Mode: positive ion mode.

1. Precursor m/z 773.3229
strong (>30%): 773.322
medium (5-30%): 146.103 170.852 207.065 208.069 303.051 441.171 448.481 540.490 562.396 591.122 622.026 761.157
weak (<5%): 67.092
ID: Best ion formula, uncertain: C36H53O18+. RT = 4.3 min

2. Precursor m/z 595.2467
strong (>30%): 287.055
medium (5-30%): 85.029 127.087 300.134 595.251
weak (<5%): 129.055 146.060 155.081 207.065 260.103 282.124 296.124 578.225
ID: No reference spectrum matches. Candidate ion formulas, none certain: C23H39N4O14+ 0.63. Top candidate: [M+H]+ of C23H38N4O14. Under C23H39N4O14+: fragment formulas: 300.134 C16H18N3O3+, 287.055 C15H11O6+, 155.081 C7H11N2O2+, 146.060 C9H8NO+, 129.055 C6H9O3+, 127.087 C6H11N2O+, 85.029 C4H5O2+. RT = 4.5 min

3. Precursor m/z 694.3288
strong (>30%): 191.143 [C13H19O+]
medium (5-30%): 103.039 [C4H7O3+] 127.039 133.101 [C10H13+] 137.096 [C9H13O+] 145.049 [C6H9O4+] 163.060 [C6H11O5+] 209.154 [C13H21O2+] 307.102 [C12H19O9+]
weak (<5%): 85.029 149.133 271.082 [C12H15O7+] 461.217 497.241
ID: Ion C31H52NO16+, likely [M+NH4]+ of C31H48O16; structure open. Likely class: Fatty Acyls. RT = 5.0 min

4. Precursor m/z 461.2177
strong (>30%): 109.029 [C6H5O2+] 133.101 [C10H13+] 191.143 [C13H19O+]
medium (5-30%): 107.086 [C8H11+] 127.039 137.096 [C9H13O+] 149.133 [C11H17+] 173.133 [C13H17+]
weak (<5%): 97.029 103.039 [C4H7O3+] 107.050 121.101 135.081 209.081
ID: Best ion formula, uncertain: C25H33O8+. RT = 5.2 min

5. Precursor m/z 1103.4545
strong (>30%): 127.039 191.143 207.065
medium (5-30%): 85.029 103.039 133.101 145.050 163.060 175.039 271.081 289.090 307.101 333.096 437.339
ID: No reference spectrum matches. Formula: undetermined. By mass alone: 163.060 C6H11O5+, 145.050 C6H9O4+, 133.101 C10H13+, 103.039 C4H7O3+, 85.029 C4H5O2+. Possible markers: 163.060 (hexose oxonium). RT = 5.2 min

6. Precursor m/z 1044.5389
strong (>30%): 85.029 [C4H5O2+] 103.039 [C4H7O3+] 127.039 145.049 [C6H9O4+] 163.060 [C6H11O5+] 207.065 [C11H11O4+] 271.081 [C12H15O7+] 307.102 [C12H19O9+] 437.341 [C30H45O2+]
medium (5-30%): 97.029 [C5H5O2+] 109.029 [C6H5O2+] 187.060 [C8H11O5+] 289.092 [C12H17O8+] 455.352 [C30H47O3+]
ID: Best ion formula, uncertain: C51H82NO21+. RT = 5.3 min

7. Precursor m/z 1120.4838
strong (>30%): 207.065 [C11H11O4+]
medium (5-30%): 127.039 133.101 [C10H13+] 145.049 [C6H9O4+] 175.039 [C10H7O3+] 191.143 [C13H19O+] 271.082 369.117 [C17H21O9+] 415.123
weak (<5%): 85.029 [C4H5O2+] 109.029 [C6H5O2+] 137.096 [C9H13O+] 333.096 [C17H17O7+] 433.135
ID: Best ion formula, uncertain: C58H70N7O16+. This ion alone may not settle the call. RT = 5.3 min

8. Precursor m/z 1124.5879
strong (>30%): 437.341 [C30H45O2+]
medium (5-30%): 85.029 [C4H5O2+] 103.039 [C4H7O3+] 145.050 [C6H9O4+] 149.044 [C5H9O5+] 163.060 [C6H11O5+] 187.148 [C14H19+] 203.179 [C15H23+] 207.065 [C11H11O4+]
weak (<5%): 95.086 [C7H11+] 127.039 167.055 [C5H11O6+] 189.164 [C14H21+] 455.353 [C30H47O3+]
ID: Best ion formula, uncertain: C53H90NO24+. RT = 5.5 min.
Ranked candidates for C53H86O24 [M+NH4]+: Soyasaponin A2, CC1(C)CC2C3=CCC4C5(C)CCC(OC6OC(C(=O)O)C(O)C(O)C6OC6OC(CO)C(O)C(O)C6O)C(C)(CO)C5CCC4(C)C3(C)CCC2(C)C(OC2OCC(O)C(OC3OC(CO)C(O)C(O)C3O)C2O)C1O (13%); not listed (87%)

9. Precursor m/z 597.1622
strong (>30%): 462.095 [C25H18O9+•]
medium (5-30%): 137.060 [C8H9O2+] 315.086 [C17H15O6+] 329.066 [C17H13O7+] 341.065 [C18H13O7+] 473.088 505.113 [C27H21O10+ loss of C3H8O3] 597.159 [precursor]
weak (<5%): 313.071 [C17H13O6+] 328.058 449.123
ID: Best ion formula, uncertain: C30H29O13+. RT = 5.6 min

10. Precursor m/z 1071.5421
strong (>30%): 85.029 [C4H5O2+] 103.039 [C4H7O3+] 127.039 145.050 [C6H9O4+] 419.330 [C30H43O+] 581.384
medium (5-30%): 95.086 [C7H11+] 97.029 [C5H5O2+] 109.029 [C6H5O2+] 163.061 [C6H11O5+] 187.061 [C8H11O5+] 207.066 [C11H11O4+] 271.082 [C12H15O7+] 437.343 [C30H45O2+]
ID: Best ion formula, uncertain: C53H83O22+. This ion alone may not settle the call. RT = 5.7 min

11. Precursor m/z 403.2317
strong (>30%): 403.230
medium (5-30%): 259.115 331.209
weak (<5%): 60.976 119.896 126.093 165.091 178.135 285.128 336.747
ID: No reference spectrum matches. Candidate ion formulas, none certain: C24H35O3S+ 0.10. By mass alone: 165.091 C10H13O2+. RT = 5.9 min

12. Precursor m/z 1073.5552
strong (>30%): 85.029 [C4H5O2+] 103.040 [C4H7O3+] 127.039 145.049 [C6H9O4+] 163.060 [C6H11O5+] 271.082 [C12H15O7+] 307.102 [C12H19O9+] 437.342 [C30H45O2+]
medium (5-30%): 97.029 [C5H5O2+] 109.029 [C6H5O2+] 187.060 [C8H11O5+] 207.065 [C11H11O4+] 289.091 [C12H17O8+] 455.351 [C30H47O3+]
ID: Best ion formula, uncertain: C53H85O22+. RT = 6.0 min

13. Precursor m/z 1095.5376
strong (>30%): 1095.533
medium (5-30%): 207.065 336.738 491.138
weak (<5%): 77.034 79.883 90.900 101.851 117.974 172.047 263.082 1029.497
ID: The ion is C53H84NaO22+. This ion alone may not settle the call. RT = 6.1 min

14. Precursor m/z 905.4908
strong (>30%): 85.029 [C4H5O2+] 127.039 145.049 [C6H9O4+] 581.383 [C36H53O6+]
medium (5-30%): 97.029 [C5H5O2+] 103.039 [C4H7O3+] 109.029 [C6H5O2+] 163.060 [C6H11O5+] 187.061 [C8H11O5+] 271.081 [C12H15O7+] 336.727 419.331 [C30H43O+] 437.342 [C30H45O2+] 599.393 [C36H55O7+]
ID: Best ion formula, uncertain: C48H73O16+. RT = 6.2 min

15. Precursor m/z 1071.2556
strong (>30%): 147.044 [C9H7O2+] 833.171 925.218
medium (5-30%): 119.049 [C8H7O+] 221.081 [C12H13O4+] 223.024 [C10H7O6+] 315.085 [C17H15O6+] 329.067 491.097 519.091 790.146
weak (<5%): 91.055 [C7H7+] 341.066 611.139
ID: Ion C54H48NaO22+, likely [2M+Na]+ of C27H24O11; structure open. This ion alone may not settle the call. RT = 6.8 min

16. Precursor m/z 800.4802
strong (>30%): 437.342 [C30H45O2+]
medium (5-30%): 95.086 [C7H11+] 103.039 [C4H7O3+] 121.102 [C9H13+] 133.101 [C10H13+] 149.045 [C5H9O5+] 173.132 [C13H17+] 184.074 [C9H12O4+•] 187.148 [C14H19+] 189.164 [C14H21+] 201.165 [C15H21+] 203.180 [C15H23+] 247.169 [C16H23O2+] 419.330 [C30H43O+]
ID: Ion C41H70NO14+, likely [M+NH4]+ of C41H66O14; structure open. RT = 6.9 min

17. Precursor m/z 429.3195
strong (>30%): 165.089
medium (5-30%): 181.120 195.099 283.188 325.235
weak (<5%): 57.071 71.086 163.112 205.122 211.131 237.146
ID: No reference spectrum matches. Candidate ion formulas, none certain: C22H46NaO6+ 0.09. RT = 8.5 min

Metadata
Organism or sample type: Clusia rosea
Acquired on: Orbitrap Fusion
Setting: botanical garden, adult live plants
Material: leaf
Project: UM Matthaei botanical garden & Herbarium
